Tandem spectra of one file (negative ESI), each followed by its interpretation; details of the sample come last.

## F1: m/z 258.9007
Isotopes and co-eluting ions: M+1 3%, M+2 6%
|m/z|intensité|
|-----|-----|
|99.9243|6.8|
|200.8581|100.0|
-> Reads as inorganic or metal-containing ion. This scan alone may not settle the call. Retention 79 s. Energy setting: 21.5.

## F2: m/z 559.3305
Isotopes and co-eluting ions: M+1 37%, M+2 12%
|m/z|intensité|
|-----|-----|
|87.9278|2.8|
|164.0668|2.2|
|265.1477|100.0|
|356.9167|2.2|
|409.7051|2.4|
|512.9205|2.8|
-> Tentative formulas, best first: C29H51O8S- (score 0.58, explains 60%). Top candidate: [M-H]- of C29H52O8S. Retention 79 s. Energy setting: 21.5.

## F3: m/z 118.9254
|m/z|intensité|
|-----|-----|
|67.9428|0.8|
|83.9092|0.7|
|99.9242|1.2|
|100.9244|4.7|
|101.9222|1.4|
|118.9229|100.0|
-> Reads as inorganic or metal-containing ion. The spectrum may be mixed. Retention 80 s. Energy setting: 21.5.

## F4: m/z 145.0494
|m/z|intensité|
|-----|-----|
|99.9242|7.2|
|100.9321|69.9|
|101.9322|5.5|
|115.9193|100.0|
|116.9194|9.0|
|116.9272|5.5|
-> Reads as inorganic or metal-containing ion. The spectrum may be mixed. Retention 80 s. Energy setting: 21.5.

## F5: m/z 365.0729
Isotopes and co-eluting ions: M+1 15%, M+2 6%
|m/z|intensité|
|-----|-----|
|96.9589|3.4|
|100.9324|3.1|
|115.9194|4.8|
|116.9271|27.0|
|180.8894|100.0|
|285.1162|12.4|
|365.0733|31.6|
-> Reads as inorganic or metal-containing ion. Retention 80 s. Energy setting: 21.5.

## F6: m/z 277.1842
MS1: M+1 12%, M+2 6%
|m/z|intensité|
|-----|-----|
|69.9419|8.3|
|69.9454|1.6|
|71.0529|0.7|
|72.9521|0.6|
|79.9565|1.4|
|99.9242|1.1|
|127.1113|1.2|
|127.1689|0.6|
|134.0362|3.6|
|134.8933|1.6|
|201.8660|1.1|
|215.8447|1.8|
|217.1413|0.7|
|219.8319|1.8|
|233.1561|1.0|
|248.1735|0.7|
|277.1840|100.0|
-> Tentative composition C14H29O3S-. This scan alone may not settle the call. Retention 81 s. Energy setting: 21.5.

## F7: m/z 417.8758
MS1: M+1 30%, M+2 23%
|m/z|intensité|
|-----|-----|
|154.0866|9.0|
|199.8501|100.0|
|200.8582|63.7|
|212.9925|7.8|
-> Reads as inorganic or metal-containing ion. Retention 81 s. Energy setting: 21.5.

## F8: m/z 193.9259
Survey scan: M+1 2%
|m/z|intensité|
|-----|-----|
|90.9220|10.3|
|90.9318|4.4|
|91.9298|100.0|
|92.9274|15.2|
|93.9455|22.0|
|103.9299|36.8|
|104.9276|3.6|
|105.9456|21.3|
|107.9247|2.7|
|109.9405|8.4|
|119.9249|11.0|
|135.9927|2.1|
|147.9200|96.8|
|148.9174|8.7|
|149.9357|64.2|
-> Reads as inorganic or metal-containing ion. Retention 82 s. Energy setting: 21.5.

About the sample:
Organism: Solanum lycopersicum
Mass spectrometer: Thermo Q Exactive Plus Orbitrap
Sample: extract: isopropanol/chloroform/methanol lipid extraction; treatment: control (no waterlogging); material: roots; method: C30 reversed phase, negative mode; strain: Moneymaker; chromatography: Reversed phase; Thermo Accucore C30 (150 x 2.1mm,2.6um)
Data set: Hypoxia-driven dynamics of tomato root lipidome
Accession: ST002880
